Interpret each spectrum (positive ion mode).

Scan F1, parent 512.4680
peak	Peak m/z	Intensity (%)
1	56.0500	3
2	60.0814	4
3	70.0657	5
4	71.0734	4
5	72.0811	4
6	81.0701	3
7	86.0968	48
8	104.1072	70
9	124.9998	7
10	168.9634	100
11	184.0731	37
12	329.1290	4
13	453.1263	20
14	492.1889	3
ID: Small ions: 104.1072 C5H14NO+, 86.0968 C5H12N+. Formula: undetermined. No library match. tR 3.9 min.

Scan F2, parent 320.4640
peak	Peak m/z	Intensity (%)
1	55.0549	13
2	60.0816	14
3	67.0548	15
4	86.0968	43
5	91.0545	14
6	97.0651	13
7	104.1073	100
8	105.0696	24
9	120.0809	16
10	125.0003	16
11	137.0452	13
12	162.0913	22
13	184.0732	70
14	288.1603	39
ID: Small ions: 120.0809 C8H10N+, 104.1073 C5H14NO+, 91.0545 C7H7+, 86.0968 C5H12N+, 67.0548 C5H7+, 60.0816 C3H10N+, 55.0549 C4H7+. Formula: undetermined. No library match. tR 4.0 min.

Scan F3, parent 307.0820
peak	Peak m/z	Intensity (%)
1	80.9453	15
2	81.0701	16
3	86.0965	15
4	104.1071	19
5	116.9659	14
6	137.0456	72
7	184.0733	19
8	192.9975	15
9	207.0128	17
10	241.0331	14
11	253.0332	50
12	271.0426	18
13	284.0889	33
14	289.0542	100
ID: Best ion formula, uncertain: C16H11N4O3+. The call may need more than this one scan. tR 4.0 min.

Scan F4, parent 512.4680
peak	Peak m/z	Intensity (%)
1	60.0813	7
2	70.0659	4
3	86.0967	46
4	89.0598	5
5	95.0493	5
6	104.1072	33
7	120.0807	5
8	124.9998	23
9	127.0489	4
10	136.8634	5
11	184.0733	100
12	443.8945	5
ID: Small ions: 104.1072 C5H14NO+, 86.0967 C5H12N+, 60.0813 C3H10N+. Formula: undetermined. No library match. tR 4.0 min.

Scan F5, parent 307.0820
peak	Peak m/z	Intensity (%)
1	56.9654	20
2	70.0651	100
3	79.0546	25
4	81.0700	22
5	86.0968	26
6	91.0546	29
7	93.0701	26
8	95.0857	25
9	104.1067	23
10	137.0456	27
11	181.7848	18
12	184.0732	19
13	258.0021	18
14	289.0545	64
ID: Small ions: 104.1067 C5H14NO+, 95.0857 C7H11+, 93.0701 C7H9+, 91.0546 C7H7+, 86.0968 C5H12N+, 81.0700 C6H9+, 79.0546 C6H7+, 70.0651 C4H8N+. Formula: undetermined. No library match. tR 4.0 min.

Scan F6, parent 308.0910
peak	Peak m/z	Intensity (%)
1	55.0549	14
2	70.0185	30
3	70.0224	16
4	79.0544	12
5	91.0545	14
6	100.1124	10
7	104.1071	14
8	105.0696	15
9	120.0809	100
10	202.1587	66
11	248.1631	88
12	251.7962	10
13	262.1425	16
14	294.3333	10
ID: Small ions: 120.0809 C8H10N+, 104.1071 C5H14NO+, 100.1124 C6H14N+, 91.0545 C7H7+, 79.0544 C6H7+, 55.0549 C4H7+. Formula: undetermined. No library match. tR 4.0 min.

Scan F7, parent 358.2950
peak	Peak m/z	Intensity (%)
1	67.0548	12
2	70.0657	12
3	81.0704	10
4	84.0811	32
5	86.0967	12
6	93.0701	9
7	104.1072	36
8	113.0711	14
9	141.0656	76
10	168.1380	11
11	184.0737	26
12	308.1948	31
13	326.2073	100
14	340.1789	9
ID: Best ion formula, uncertain: C20H40NO4+. This scan alone may not settle the call. tR 4.0 min.

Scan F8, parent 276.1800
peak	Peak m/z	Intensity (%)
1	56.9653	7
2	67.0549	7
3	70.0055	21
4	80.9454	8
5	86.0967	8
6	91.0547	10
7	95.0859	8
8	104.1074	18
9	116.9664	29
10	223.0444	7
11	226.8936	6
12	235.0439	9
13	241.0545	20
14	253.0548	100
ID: Best ion formula, uncertain: C13H26NO5+. The call may need more than this one scan. Some main peaks are unassigned, so the spectrum may be mixed. tR 4.0 min.

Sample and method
Source: Papio
Acquired on: Q Exactive
Preparation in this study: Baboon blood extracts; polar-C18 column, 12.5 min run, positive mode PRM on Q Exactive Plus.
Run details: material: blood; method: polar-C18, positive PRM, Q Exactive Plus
Study: Massive UTEP BB Pos PRM 04192019
Accession: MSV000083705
